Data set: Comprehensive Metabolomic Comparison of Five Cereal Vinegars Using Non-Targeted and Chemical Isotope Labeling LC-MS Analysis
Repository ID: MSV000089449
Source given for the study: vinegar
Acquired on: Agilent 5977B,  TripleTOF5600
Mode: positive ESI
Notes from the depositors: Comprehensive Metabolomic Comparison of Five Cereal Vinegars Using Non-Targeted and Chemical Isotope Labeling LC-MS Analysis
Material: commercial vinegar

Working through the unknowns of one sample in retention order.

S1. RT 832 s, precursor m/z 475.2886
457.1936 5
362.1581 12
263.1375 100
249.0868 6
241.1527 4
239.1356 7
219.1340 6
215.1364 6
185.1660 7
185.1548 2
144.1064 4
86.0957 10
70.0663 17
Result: Likely formula C25H38N4O5 ([M+H]+, ion C25H39N4O5+).

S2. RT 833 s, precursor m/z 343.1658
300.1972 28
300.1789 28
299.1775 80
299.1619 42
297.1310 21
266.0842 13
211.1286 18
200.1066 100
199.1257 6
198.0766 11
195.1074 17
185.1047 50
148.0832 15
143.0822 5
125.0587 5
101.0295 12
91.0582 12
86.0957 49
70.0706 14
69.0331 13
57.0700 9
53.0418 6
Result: Best ion formula, uncertain: C19H23N2O4+. Another ion of the same compound would help confirm this. (p = 0.65).
Peaks:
57.0700 C4H9+
69.0331 C4H5O+
86.0957 C5H12N+
143.0822 C6H11N2O2+
198.0766 C9H12NO4+
200.1066 C13H14NO+
299.1775 C18H23N2O2+ loss of CO2

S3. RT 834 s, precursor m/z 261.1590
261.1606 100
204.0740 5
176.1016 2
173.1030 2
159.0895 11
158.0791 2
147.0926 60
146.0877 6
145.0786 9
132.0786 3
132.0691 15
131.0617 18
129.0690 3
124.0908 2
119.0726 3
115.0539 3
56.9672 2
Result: Ranked ion formulas (unconfirmed): C15H21N2O2+ 0.51. The first would be C15H20N2O2 as [M+H]+. Under C15H21N2O2+: assigned ions: 147.0926 C9H11N2+, 129.0690 C10H9+, 115.0539 C9H7+. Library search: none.

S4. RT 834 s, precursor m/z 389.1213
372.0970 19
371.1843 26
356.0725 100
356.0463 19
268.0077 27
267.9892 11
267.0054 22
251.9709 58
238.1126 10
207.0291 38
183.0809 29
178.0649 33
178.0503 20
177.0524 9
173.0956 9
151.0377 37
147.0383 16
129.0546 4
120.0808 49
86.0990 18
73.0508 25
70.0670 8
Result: Neutral losses: NH3 to 372.0970. Small ions: 120.0808 C8H10N+. Formula: undetermined. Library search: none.

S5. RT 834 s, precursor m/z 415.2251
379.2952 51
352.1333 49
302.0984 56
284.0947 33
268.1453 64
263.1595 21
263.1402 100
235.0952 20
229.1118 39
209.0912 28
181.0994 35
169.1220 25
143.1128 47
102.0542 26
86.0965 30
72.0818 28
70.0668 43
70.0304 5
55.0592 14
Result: Small ions: 102.0542 C4H8NO2+, 86.0965 C5H12N+, 72.0818 C4H10N+. Formula: undetermined. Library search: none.

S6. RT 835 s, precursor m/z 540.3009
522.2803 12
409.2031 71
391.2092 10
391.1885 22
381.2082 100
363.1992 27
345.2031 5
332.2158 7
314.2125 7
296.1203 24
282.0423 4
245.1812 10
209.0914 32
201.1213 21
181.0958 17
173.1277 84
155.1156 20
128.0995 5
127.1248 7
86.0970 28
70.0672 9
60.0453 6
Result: Small ions: 86.0970 C5H12N+, 60.0453 C2H6NO+. Formula: undetermined. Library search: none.

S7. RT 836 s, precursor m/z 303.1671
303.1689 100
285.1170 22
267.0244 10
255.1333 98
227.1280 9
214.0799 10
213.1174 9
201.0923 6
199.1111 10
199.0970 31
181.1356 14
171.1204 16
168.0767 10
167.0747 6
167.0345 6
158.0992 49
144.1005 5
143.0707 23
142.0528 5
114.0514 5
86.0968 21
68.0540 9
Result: Best ion formula, uncertain: C15H24N2NaO3+. Another ion of the same compound would help confirm this.

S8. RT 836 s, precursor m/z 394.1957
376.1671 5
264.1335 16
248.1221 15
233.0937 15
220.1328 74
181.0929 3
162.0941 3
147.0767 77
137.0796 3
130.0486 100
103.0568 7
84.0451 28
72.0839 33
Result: Best ion formula, uncertain: C19H28N3O6+. Class: Carboxylic acids and derivatives. (p = 0.62).
Chance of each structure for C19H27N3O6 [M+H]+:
CC(C)C(NC(=O)C(O)Cc1ccccc1)C(=O)NC(CCC(N)=O)C(=O)O (in silico) (11%)
not listed (89%)
Peaks:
84.0451 C4H6NO+
147.0767 C5H11N2O3+
220.1328 C13H18NO2+
233.0937 C12H13N2O3+
264.1335 C13H18N3O3+

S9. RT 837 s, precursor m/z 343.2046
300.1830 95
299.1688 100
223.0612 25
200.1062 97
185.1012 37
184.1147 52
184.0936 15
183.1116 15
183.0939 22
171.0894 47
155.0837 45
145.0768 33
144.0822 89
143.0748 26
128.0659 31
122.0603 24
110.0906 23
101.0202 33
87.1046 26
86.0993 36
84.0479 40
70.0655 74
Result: Small ions: 70.0655 C4H8N+. Formula: undetermined. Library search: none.

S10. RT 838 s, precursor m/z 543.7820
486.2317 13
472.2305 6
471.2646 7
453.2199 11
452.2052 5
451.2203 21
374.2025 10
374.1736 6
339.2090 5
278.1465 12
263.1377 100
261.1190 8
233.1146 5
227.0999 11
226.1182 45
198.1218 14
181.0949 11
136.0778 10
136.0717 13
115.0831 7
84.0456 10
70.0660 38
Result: Small ions: 84.0456 C4H6NO+, 70.0660 C4H8N+. Formula: undetermined. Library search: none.

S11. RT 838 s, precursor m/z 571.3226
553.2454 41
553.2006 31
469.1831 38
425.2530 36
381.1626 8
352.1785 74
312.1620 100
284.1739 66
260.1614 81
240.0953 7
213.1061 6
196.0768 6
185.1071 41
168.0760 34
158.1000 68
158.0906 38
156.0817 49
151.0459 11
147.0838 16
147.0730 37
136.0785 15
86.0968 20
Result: Small ions: 156.0817 C11H10N+, 86.0968 C5H12N+. Formula: undetermined. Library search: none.

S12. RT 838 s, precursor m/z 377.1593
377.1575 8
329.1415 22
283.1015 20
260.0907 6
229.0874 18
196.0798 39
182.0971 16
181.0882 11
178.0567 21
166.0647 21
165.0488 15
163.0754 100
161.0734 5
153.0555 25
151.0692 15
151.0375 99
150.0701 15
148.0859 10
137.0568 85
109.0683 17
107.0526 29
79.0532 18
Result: Best ion formula, uncertain: C20H25O7+.

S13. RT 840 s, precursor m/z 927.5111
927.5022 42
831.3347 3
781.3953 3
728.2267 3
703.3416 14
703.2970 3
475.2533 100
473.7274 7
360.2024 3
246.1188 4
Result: Best ion formula, uncertain: C44H72N8NaO12+. Another ion of the same compound would help confirm this. (p = 0.70)

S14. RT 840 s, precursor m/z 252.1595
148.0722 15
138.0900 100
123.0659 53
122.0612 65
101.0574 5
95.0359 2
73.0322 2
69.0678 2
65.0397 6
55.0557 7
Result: Small ions: 122.0612 C7H8NO+, 65.0397 C5H5+. Formula: undetermined. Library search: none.

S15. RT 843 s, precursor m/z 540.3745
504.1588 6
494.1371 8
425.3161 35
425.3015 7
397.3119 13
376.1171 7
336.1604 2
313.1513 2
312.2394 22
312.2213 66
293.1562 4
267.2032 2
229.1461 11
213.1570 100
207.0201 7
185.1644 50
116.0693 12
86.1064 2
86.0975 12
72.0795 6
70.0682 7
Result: Likely formula C27H49N5O6 ([M+H]+, ion C27H50N5O6+).

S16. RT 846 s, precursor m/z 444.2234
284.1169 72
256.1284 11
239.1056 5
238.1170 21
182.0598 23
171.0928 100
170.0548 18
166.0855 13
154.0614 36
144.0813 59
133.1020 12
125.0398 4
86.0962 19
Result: Small ions: 144.0813 C10H10N+, 133.1020 C10H13+, 86.0962 C5H12N+. Ranked ion formulas (unconfirmed): C20H35N3O6P+ 0.09. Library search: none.

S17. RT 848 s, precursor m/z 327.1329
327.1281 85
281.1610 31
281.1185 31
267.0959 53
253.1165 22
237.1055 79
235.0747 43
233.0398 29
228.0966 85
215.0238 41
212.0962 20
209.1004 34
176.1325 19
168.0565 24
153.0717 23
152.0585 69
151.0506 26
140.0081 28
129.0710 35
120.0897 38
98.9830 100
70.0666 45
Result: Small ions: 129.0710 C10H9+. Formula: undetermined. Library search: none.

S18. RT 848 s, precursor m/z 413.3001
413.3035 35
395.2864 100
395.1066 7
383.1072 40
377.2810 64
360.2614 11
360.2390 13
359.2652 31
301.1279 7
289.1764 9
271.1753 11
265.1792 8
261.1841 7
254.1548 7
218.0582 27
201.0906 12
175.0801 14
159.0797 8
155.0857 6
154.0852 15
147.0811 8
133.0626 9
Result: Neutral losses: 2 H2O to 377.2810. Formula: undetermined. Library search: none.

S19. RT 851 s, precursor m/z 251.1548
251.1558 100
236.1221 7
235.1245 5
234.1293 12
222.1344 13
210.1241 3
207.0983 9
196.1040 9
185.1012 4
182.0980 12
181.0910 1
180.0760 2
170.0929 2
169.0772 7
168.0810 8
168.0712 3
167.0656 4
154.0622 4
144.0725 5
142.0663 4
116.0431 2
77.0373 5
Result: Neutral losses: NH3 to 234.1293. Small ions: 142.0663 C10H8N+. Formula: undetermined. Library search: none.

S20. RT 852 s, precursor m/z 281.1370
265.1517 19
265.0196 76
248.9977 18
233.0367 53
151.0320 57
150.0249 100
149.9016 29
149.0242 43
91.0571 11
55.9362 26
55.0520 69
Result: Best ion formula, uncertain: C15H21O5+. This spectrum alone may not be enough to confirm it.

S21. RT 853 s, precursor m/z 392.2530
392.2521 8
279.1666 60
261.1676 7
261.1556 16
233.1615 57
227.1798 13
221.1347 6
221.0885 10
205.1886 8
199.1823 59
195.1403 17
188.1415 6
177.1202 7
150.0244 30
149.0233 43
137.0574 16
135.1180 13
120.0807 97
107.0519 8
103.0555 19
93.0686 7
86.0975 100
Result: Small ions: 135.1180 C10H15+, 120.0807 C8H10N+, 103.0555 C8H7+, 86.0975 C5H12N+. Formula: undetermined. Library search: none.

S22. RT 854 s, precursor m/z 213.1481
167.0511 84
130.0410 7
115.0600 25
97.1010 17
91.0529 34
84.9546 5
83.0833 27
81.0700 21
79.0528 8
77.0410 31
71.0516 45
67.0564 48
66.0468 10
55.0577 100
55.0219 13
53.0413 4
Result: Best ion formula, uncertain: C12H21O3+. Some main peaks are unassigned, so the spectrum may be mixed.
